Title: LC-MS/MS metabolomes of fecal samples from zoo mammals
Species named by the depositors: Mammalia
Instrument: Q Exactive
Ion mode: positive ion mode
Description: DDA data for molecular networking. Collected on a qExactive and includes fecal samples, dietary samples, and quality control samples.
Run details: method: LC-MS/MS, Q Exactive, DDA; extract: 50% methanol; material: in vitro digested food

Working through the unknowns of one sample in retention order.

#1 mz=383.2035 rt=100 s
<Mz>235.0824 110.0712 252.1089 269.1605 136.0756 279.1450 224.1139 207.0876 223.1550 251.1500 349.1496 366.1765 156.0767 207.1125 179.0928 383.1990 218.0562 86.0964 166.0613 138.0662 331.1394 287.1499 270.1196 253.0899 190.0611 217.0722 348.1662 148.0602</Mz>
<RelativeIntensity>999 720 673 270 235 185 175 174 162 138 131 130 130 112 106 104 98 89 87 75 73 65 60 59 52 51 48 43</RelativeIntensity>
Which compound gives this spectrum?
Tentatively CC(C)CC(NC(=O)C(CC(N)=O)NC(=O)C(N)Cc1cnc[nH]1)C(=O)O or a related isomer (C16H26N6O5, [M+H]+). Class: Polypeptides.
Annotated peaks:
86.0964: C5H12N+
110.0712: C5H8N3+
136.0756: C8H10NO+
138.0662: C6H8N3O+
148.0602: C5H10NO4+
156.0767: C6H10N3O2+
166.0613: C7H8N3O2+
179.0928: C8H11N4O+
190.0611: C9H8N3O2+ (loss of C7H19N3O3)
207.0876: C9H11N4O2+ (loss of C7H16N2O3)
207.1125: C11H15N2O2+ (loss of C5H12N4O3)
223.1550: C11H19N4O+ (loss of C5H8N2O4)
224.1139: C9H14N5O2+ (loss of C7H13NO3)
235.0824: C10H11N4O3+ (loss of C6H16N2O2)
251.1500: C12H19N4O2+ (loss of C4H8N2O3)
252.1089: C10H14N5O3+ (loss of C6H13NO2)
269.1605: C12H21N4O3+ (loss of C4H6N2O2)
270.1196: C10H16N5O4+ (loss of C6H11NO)
279.1450: C13H19N4O3+ (loss of C3H8N2O2)
287.1499: C15H19N4O2+ (loss of CH8N2O3)
348.1662: C16H22N5O4+ (loss of H2O + NH3)
366.1765: C16H24N5O5+ (loss of NH3)

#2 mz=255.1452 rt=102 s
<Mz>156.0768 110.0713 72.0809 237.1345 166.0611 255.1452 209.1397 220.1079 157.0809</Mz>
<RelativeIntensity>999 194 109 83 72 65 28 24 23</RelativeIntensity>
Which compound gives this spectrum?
Tentatively valylhistidine, CC(C)C(N)C(=O)NC(Cc1cnc[nH]1)C(=O)O or a related isomer (C11H18N4O3, [M+H]+). Class: Carboxylic acids and derivatives.
Chance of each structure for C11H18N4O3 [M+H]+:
0.39 valylhistidine, CC(C)C(N)C(=O)NC(Cc1cnc[nH]1)C(=O)O
0.61 other
Annotated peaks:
72.0809: C4H10N+ (loss of C7H9N3O3)
110.0713: C5H8N3+ (loss of C6H11NO3)
156.0768: C6H10N3O2+ (loss of C5H9NO)
166.0611: C7H8N3O2+ (loss of C4H11NO)
237.1345: C11H17N4O2+ (loss of H2O)
255.1452: C11H19N4O3+ (precursor)

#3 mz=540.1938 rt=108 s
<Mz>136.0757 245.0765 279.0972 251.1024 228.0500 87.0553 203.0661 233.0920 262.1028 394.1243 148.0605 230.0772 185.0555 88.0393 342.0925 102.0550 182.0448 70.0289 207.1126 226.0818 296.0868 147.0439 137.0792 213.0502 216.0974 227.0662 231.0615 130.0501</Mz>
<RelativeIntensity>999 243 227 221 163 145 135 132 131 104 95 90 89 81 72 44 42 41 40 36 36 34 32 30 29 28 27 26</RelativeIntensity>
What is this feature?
Likely formula C22H29N5O11 ([M+H]+, ion C22H30N5O11+).
Annotated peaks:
70.0289: C3H4NO+
87.0553: C3H7N2O+
88.0393: C3H6NO2+
102.0550: C4H8NO2+
136.0757: C8H10NO+
148.0605: C5H10NO4+
182.0448: C8H8NO4+
185.0555: C7H9N2O4+
203.0661: C7H11N2O5+
207.1126: C11H15N2O2+
228.0500: C9H10NO6+
230.0772: C8H12N3O5+
233.0920: C12H13N2O3+
245.0765: C9H13N2O6+
251.1024: C12H15N2O4+
262.1028: C9H16N3O6+
279.0972: C13H15N2O5+
342.0925: C13H16N3O8+ (loss of C9H14N2O3)
394.1243: C17H20N3O8+ (loss of C5H10N2O3)
